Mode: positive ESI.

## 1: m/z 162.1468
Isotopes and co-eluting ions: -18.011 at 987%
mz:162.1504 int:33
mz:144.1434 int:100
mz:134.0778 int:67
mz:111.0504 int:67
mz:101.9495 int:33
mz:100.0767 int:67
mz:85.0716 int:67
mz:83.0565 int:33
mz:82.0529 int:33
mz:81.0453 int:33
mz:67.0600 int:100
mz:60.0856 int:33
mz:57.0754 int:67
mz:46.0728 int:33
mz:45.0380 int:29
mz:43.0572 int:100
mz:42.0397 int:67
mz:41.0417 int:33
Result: Best ion formula, uncertain: C8H20NO2+. This ion alone may not settle the call. Some main peaks are unassigned, so the spectrum may be mixed. Observed at 194 s.

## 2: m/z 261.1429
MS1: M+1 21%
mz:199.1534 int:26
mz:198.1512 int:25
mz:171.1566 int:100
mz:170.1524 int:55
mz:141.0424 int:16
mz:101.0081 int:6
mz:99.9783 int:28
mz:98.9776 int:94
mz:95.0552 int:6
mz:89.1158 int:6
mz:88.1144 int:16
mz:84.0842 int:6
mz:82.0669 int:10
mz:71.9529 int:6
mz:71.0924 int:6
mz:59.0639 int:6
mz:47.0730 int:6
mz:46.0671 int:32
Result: By mass alone: 82.0669 C5H8N+, 46.0671 C2H8N+. Observed at 194 s.

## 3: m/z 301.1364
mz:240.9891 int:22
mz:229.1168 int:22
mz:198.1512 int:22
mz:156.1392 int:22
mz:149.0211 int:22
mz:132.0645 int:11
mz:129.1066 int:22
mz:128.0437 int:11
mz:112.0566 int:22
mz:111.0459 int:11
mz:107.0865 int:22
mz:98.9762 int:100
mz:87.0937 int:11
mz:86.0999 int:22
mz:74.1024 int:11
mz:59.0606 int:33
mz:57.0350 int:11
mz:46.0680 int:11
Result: By mass alone: 107.0865 C8H11+, 87.0937 C4H11N2+, 59.0606 C2H7N2+, 57.0350 C3H5O+. Observed at 194 s.

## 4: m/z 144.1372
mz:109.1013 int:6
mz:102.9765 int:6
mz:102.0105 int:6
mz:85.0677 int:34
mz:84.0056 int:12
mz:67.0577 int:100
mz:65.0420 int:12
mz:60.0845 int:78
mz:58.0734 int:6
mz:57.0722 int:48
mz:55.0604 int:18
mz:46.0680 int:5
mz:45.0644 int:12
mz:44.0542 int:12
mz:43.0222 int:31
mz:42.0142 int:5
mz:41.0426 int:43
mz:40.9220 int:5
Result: Best ion formula, uncertain: C8H18NO+. Some main peaks are unassigned, so the spectrum may be mixed. Observed at 195 s.

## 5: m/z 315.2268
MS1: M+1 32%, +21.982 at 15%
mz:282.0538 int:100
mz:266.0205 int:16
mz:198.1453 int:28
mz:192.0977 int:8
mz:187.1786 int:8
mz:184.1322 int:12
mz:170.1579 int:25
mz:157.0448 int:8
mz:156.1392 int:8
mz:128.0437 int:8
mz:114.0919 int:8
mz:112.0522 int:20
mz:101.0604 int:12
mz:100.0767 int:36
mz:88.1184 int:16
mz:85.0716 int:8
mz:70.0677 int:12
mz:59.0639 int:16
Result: Best ion formula, uncertain: C16H31N2O4+. This spectrum alone may not be enough to confirm it. Some main peaks are unassigned, so the spectrum may be mixed. Observed at 195 s.

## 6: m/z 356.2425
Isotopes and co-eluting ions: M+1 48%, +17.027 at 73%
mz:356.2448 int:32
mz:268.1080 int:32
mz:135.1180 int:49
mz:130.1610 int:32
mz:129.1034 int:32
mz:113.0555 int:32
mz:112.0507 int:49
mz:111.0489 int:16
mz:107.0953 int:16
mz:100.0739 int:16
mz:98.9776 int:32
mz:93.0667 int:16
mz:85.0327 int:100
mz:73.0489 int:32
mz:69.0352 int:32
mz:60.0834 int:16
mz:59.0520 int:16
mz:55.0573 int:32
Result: By mass alone: 135.1180 C10H15+, 130.1610 C8H20N+, 69.0352 C4H5O+. Observed at 195 s.

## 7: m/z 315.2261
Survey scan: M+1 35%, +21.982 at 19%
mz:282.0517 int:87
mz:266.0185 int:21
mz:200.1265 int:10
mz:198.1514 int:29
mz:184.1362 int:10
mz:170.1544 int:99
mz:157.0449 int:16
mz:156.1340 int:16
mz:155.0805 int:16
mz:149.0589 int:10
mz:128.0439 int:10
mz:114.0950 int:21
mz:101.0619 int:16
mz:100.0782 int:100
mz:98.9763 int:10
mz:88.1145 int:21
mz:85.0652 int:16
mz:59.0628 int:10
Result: By mass alone: 101.0619 C5H9O2+. Observed at 197 s.

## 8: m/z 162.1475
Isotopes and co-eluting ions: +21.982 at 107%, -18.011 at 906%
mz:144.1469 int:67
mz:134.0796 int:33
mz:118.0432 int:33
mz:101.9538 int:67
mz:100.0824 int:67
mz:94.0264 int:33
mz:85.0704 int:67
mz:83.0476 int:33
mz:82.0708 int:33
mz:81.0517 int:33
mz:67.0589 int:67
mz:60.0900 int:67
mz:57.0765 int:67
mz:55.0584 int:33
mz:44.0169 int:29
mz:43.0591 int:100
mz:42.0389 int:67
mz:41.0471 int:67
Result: Best ion formula, uncertain: C8H20NO2+. This ion alone may not settle the call. Some main peaks are unassigned, so the spectrum may be mixed. Observed at 198 s.

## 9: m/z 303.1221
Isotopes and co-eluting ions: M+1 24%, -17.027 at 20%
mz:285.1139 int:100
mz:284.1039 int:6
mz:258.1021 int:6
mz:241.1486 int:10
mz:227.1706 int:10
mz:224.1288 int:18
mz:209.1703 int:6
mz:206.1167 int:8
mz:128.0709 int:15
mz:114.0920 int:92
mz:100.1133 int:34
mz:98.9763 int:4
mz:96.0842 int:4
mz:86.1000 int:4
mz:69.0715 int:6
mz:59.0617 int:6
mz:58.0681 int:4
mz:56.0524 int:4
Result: Neutral losses: H2O to 285.1139. By mass alone: 100.1133 C6H14N+, 69.0715 C5H9+, 59.0617 C2H7N2+. Observed at 198 s.

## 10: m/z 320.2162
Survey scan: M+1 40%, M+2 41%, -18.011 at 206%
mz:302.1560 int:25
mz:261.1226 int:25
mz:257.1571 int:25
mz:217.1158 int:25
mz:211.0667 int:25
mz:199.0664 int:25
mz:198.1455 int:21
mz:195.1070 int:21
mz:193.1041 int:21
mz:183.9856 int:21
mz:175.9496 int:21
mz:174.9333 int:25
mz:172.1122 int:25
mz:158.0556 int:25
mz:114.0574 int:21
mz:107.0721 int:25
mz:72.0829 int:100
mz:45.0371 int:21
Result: By mass alone: 114.0574 C5H8NO2+, 72.0829 C4H10N+. Observed at 198 s.

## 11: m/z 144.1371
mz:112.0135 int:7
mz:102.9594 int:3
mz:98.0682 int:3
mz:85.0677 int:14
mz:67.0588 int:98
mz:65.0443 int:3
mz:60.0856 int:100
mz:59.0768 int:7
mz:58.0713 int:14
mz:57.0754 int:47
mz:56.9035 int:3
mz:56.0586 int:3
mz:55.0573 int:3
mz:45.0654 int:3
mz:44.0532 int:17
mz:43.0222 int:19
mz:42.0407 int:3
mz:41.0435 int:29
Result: Best ion formula, uncertain: C8H18NO+. Some main peaks are unassigned, so the spectrum may be mixed. Observed at 198 s.

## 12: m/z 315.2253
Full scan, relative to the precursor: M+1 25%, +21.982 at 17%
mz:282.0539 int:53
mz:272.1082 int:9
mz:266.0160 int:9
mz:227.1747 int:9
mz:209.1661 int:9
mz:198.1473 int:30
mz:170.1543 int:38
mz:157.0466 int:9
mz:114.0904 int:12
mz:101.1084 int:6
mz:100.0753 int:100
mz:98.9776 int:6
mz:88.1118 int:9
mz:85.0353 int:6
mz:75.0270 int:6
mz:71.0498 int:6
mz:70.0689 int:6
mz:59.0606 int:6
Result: By mass alone: 101.1084 C5H13N2+, 88.1118 C5H14N+, 59.0606 C2H7N2+. Observed at 199 s.

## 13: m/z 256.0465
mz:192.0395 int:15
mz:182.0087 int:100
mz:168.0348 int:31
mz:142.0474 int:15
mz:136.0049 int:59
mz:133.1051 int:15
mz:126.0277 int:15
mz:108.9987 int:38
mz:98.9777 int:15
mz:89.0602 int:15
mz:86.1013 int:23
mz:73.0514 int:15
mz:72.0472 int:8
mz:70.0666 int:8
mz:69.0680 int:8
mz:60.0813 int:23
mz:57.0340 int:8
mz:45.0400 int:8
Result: By mass alone: 89.0602 C4H9O2+, 70.0666 C4H8N+, 57.0340 C3H5O+. Possible markers: 89.0602 (polyethylene glycol unit). Observed at 200 s.

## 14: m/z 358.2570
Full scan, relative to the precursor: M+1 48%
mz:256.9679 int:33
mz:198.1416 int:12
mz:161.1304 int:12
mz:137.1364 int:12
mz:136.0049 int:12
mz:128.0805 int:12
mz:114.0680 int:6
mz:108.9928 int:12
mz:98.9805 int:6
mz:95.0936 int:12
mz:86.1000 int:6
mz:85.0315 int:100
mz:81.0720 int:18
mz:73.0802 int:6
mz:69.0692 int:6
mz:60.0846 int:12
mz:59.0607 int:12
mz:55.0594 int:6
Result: Best ion formula, uncertain: C19H36NO5+. This spectrum alone may not be enough to confirm it. Some main peaks are unassigned, so the spectrum may be mixed. Observed at 200 s.

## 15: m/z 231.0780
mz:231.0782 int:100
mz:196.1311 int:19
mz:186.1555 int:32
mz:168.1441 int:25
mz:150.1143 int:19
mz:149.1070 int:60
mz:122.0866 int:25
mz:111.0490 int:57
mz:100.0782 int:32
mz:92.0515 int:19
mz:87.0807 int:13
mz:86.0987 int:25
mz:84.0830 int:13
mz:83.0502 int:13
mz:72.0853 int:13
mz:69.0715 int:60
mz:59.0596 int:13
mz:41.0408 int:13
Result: By mass alone: 84.0830 C5H10N+, 69.0715 C5H9+, 59.0596 C2H7N2+. Possible markers: 84.0830 (lysine or pipecolate immonium). Observed at 201 s.

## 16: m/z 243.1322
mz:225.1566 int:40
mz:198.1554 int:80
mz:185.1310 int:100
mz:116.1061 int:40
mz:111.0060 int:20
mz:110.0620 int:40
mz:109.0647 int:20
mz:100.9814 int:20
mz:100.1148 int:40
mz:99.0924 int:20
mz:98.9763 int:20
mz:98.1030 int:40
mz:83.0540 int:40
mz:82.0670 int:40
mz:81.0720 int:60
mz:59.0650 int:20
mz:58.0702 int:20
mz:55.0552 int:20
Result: By mass alone: 99.0924 C5H11N2+, 55.0552 C4H7+. Observed at 202 s.

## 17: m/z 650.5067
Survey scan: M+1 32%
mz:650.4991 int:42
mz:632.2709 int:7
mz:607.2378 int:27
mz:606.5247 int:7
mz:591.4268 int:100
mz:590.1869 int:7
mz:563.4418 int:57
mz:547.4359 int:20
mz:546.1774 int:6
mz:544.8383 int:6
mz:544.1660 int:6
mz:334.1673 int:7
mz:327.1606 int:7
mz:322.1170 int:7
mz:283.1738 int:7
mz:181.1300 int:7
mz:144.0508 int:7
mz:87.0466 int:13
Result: Formula candidates: C37H68N3O6+ 0.08. Observed at 202 s.

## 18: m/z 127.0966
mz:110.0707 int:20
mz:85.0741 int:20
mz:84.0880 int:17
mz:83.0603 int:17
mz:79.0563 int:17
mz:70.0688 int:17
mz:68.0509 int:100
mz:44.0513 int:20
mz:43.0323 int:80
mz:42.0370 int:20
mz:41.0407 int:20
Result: Neutral losses: NH3 to 110.0707. By mass alone: 44.0513 C2H6N+. Observed at 204 s.

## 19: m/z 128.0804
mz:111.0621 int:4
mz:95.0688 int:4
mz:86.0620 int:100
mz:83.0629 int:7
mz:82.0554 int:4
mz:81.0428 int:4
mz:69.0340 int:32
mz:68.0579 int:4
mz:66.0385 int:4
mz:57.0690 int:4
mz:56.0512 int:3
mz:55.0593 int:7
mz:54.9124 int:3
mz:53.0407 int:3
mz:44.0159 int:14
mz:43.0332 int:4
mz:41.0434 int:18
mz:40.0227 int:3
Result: Best ion formula, uncertain: C5H10N3O+. This spectrum alone may not be enough to confirm it. Observed at 204 s.
Annotated peaks: m/z 86.0620 C4H8NO+ | m/z 69.0340 C4H5O+

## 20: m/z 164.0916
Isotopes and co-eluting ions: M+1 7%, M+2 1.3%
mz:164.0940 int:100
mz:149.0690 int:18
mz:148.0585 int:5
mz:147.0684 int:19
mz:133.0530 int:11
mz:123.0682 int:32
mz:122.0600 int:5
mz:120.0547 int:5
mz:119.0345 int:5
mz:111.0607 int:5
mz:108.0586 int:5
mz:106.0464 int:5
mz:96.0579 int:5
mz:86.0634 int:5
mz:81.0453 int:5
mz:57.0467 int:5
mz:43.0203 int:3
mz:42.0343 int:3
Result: Neutral losses: C2H7N to 119.0345. By mass alone: 57.0467 C2H5N2+, 42.0343 C2H4N+. Observed at 204 s.

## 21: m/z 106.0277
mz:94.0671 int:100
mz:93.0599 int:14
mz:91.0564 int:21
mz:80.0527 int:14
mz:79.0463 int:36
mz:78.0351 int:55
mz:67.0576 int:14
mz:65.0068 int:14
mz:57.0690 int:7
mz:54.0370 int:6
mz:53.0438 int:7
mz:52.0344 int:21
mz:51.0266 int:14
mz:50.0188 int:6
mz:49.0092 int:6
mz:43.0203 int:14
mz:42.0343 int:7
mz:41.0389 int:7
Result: Best ion formula, uncertain: C6H4NO+. Possibly formed in the source. Some main peaks are unassigned, so the spectrum may be mixed. Observed at 205 s.

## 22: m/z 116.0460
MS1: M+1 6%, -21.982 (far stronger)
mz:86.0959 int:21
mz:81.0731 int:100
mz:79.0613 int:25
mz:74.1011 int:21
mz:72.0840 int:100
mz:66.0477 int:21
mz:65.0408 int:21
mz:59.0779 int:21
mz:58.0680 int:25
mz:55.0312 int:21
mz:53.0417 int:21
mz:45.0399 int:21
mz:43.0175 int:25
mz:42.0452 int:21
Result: By mass alone: 43.0175 C2H3O+. Observed at 205 s.

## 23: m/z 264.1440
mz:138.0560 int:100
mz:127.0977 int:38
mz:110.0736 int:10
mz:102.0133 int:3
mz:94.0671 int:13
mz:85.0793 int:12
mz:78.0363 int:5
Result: By mass alone: 94.0671 C6H8N+. Observed at 205 s.

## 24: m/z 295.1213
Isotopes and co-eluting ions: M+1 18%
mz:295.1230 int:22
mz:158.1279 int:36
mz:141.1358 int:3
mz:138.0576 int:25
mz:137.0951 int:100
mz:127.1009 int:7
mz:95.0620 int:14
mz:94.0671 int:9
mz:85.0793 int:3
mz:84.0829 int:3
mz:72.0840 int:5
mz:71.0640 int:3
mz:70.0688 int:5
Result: By mass alone: 95.0620 C5H7N2+, 94.0671 C6H8N+. Observed at 205 s.

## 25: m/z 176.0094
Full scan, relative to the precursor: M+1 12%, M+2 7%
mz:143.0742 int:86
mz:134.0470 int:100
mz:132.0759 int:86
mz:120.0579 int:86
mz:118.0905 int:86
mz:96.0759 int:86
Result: Composition C7H7KNO2+; not identified further. This ion alone may not settle the call. Some main peaks are unassigned, so the spectrum may be mixed. Observed at 206 s.

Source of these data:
Source: Haliotis discus hannai
Acquired on: ABI Sciex 5600 TripleTOF
Material: hepatopancreas
Method: positive ion mode, HILIC
Acclimation: 30 °C for 62 days
Treatment: 31 °C acute heat for 3 hours
This injection: chromatography: HILIC; Acquity UPLC BEH Amide (100 x 2.1mm, 1.7µm); heat exposure: group H exposure to 31°C for 3hours
Data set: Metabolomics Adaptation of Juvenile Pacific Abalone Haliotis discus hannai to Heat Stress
